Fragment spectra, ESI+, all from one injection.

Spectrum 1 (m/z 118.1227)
    42.0343 ... 55 [C2H4N+ (loss of C4H12O)]
    44.0502 ... 283 [C2H6N+ (loss of C4H10O)]
    45.0341 ... 175 [C2H5O+ (loss of C4H11N)]
    55.0545 ... 59 [C4H7+ (loss of C2H9NO)]
    56.9353 ... 31
    58.0655 ... 846 [C3H8N+ (loss of C3H8O)]
    59.0731 ... 1000
    60.9861 ... 112
    67.9344 ... 31
    71.9291 ... 99
    72.0806 ... 389 [C4H10N+ (loss of C2H6O)]
    72.9365 ... 114
    73.9378 ... 50
    74.0969 ... 52 [C4H12N+ (loss of C2H4O)]
    100.1121 ... 184 [C6H14N+ (loss of H2O)]
    118.1224 ... 197 [C6H16NO+ precursor]
Call: Likely N,N-Diethylethanolamine, CCN(CC)CCO (C6H15NO, [M+H]+). (p = 0.78).
Structure candidates for C6H15NO [M+H]+, most likely first: N,N-Diethylethanolamine, CCN(CC)CCO (78%); something else (22%)

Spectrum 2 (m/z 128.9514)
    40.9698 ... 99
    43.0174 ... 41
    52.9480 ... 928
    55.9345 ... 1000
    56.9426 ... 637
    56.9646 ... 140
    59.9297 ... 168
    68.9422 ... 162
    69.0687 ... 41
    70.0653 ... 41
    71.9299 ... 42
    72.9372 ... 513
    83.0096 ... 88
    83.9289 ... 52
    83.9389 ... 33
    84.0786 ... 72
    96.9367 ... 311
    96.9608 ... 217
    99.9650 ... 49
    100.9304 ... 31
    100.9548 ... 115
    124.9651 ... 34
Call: Reads as inorganic or metal-containing ion. (p = 0.80).

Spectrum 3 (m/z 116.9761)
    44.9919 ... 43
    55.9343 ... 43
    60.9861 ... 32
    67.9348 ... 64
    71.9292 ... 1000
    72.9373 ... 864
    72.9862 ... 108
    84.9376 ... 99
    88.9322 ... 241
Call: Reads as inorganic or metal-containing ion. (p = 0.80).

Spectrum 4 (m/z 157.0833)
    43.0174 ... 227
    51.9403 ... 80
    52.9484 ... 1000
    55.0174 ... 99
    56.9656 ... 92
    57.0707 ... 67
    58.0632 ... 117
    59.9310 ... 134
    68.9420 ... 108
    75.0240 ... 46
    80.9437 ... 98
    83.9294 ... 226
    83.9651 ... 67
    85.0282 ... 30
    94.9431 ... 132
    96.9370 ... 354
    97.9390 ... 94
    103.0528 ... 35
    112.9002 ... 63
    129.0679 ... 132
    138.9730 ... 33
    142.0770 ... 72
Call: No formula scored well. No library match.

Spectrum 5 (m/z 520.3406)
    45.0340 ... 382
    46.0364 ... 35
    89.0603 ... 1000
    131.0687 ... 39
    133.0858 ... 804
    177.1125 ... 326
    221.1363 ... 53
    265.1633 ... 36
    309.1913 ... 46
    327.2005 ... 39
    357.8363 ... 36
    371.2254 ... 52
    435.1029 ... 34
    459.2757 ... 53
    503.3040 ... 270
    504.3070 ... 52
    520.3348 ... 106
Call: By mass alone: 133.0858 C6H13O3+, 45.0340 C2H5O+. Commonly read as 133.0858 (polyethylene glycol unit), though other structures fit. No formula scored well. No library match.

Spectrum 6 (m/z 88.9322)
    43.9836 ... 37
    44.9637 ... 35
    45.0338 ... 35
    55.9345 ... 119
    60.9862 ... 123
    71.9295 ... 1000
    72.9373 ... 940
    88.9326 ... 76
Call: Reads as inorganic or metal-containing ion. (p = 0.80).

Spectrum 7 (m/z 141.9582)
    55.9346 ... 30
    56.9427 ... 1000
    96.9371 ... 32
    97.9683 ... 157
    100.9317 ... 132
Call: Reads as inorganic or metal-containing ion. (p = 0.80).

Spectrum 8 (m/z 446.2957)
    45.0343 ... 230 [C2H5O+]
    59.0495 ... 660 [C3H7O+]
    73.0281 ... 33
    73.0466 ... 35
    86.0968 ... 147
    87.0439 ... 40 [C4H7O2+]
    89.0603 ... 842 [C4H9O2+]
    103.0749 ... 1000 [C5H11O2+ (*CCOCCOC)]
    130.0644 ... 47
    133.0855 ... 473 [C6H13O3+]
    147.1012 ... 120 [C7H15O3+ (*CCOCCOCCOC)]
    148.1032 ... 71
    175.0923 ... 36
    177.1097 ... 122
    197.1330 ... 37
    209.0985 ... 49
    321.0753 ... 33
    341.9988 ... 35
    346.0896 ... 64
    363.8170 ... 37
    375.7437 ... 68
    429.2675 ... 116 [C19H41O10+ (loss of NH3)]
Call: Likely nonaethylene glycol monomethyl ether, COCCOCCOCCOCCOCCOCCOCCOCCOCCO (C19H40O10, [M+NH4]+). Likely class: Organooxygen compounds. (p = 0.72).
Structure candidates for C19H40O10 [M+NH4]+, most likely first: nonaethylene glycol monomethyl ether, COCCOCCOCCOCCOCCOCCOCCOCCOCCO (72%); something else (28%)

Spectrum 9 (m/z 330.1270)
    60.0820 ... 34
    74.0594 ... 47 [C3H8NO+]
    84.0820 ... 34
    85.0275 ... 51 [C4H5O2+]
    111.0455 ... 43
    120.0809 ... 188 [C8H10N+]
    149.0696 ... 539 [C8H9N2O+ (*c1nc2ccc(OC)cc2[nH]1)]
    150.0910 ... 650 [C9H12NO+ (*Cc1ncc(C)c(OC)c1C)]
    151.0988 ... 319 [C9H13NO+•]
    182.0629 ... 1000 [C9H12NOS+ (*SCc1ncc(C)c(OC)c1C)]
    183.0642 ... 53
    266.8010 ... 31
    266.8753 ... 48
    281.1147 ... 46
    296.1431 ... 51
    297.1456 ... 256 [C17H19N3O2+•]
    330.1266 ... 660 [C17H20N3O2S+ precursor]
Call: Likely Ufiprazole, COc1ccc2nc(SCc3ncc(C)c(OC)c3C)[nH]c2c1 (C17H19N3O2S, [M+H]+). (p = 0.80).
Structure candidates for C17H19N3O2S [M+H]+, most likely first: Ufiprazole, COc1ccc2nc(SCc3ncc(C)c(OC)c3C)[nH]c2c1 (80%); COc1ccc2c(c1)ncn2SCc1ncc(C)c(OC)c1C (3%); something else (17%)

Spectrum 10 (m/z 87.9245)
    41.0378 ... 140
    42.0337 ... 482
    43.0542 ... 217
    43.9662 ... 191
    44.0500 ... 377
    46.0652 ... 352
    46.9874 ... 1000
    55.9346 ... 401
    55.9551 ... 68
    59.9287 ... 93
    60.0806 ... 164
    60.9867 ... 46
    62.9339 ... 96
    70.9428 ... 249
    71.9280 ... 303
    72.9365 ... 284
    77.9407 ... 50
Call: Reads as inorganic or metal-containing ion. (p = 0.80).

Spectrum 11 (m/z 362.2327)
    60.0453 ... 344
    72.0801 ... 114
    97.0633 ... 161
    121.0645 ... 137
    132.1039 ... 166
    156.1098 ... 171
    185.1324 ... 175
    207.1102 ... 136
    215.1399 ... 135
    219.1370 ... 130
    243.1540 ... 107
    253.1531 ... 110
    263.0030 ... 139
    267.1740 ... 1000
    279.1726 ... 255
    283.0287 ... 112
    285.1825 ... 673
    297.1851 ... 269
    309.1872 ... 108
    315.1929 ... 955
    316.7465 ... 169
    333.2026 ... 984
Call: C21H32NO4+; most likely C21H28O4 as [M+NH4]+. No structure assigned.

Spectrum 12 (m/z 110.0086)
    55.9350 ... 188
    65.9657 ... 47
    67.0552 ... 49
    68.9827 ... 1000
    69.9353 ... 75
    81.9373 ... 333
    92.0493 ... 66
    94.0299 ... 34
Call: Reads as inorganic or metal-containing ion. (p = 0.80).

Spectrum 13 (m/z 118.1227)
    44.0499 ... 301 [C2H6N+ (loss of C4H10O)]
    45.0339 ... 138 [C2H5O+ (loss of C4H11N)]
    46.0657 ... 72 [C2H8N+ (loss of C4H8O)]
    55.0547 ... 78 [C4H7+ (loss of C2H9NO)]
    58.0656 ... 794 [C3H8N+ (loss of C3H8O)]
    59.0732 ... 1000
    71.9303 ... 77
    72.0812 ... 210 [C4H10N+ (loss of C2H6O)]
    72.9373 ... 100
    74.0968 ... 108 [C4H12N+ (loss of C2H4O)]
    91.0547 ... 37
    100.1112 ... 72 [C6H14N+ (loss of H2O)]
    118.1222 ... 92 [C6H16NO+ precursor]
Call: Likely N,N-Diethylethanolamine, CCN(CC)CCO (C6H15NO, [M+H]+). Likely class: Organonitrogen compounds. (p = 0.79).
Structure candidates for C6H15NO [M+H]+, most likely first: N,N-Diethylethanolamine, CCN(CC)CCO (79%); something else (21%)

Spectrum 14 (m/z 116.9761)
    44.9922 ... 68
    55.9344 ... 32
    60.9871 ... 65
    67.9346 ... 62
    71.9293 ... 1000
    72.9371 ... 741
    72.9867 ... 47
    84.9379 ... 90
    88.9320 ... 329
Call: Reads as inorganic or metal-containing ion. (p = 0.80).

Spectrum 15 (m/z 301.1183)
    97.9382 ... 41
    115.0741 ... 67
    160.0733 ... 56
    169.0972 ... 68 [C8H13N2O2+]
    183.0676 ... 42
    184.1136 ... 64
    187.0981 ... 42
    198.8687 ... 45
    210.0873 ... 61
    213.1031 ... 73
    214.0841 ... 83
    227.0794 ... 59
    227.1153 ... 180
    229.0851 ... 61 [C14H13O3+ (loss of C2H4N2O)]
    237.0977 ... 70
    240.0873 ... 132
    241.0964 ... 457 [C14H13N2O2+ (loss of C2H4O2)]
    255.1115 ... 1000 [C15H15N2O2+ (loss of CH2O2)]
    256.0952 ... 343 [C15H14NO3+ (loss of CH3NO)]
    266.0771 ... 46
    273.1203 ... 45
    283.1049 ... 352
Call: C16H17N2O4+; most likely C16H16N2O4 as [M+H]+. No structure assigned. (p = 0.82).

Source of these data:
Organism or sample type: Homo sapiens
Instrument: 6545 Q-TOF LC/MS
Dataset: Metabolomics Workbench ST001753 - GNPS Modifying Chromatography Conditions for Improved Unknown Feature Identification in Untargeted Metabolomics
Tags: GNPS
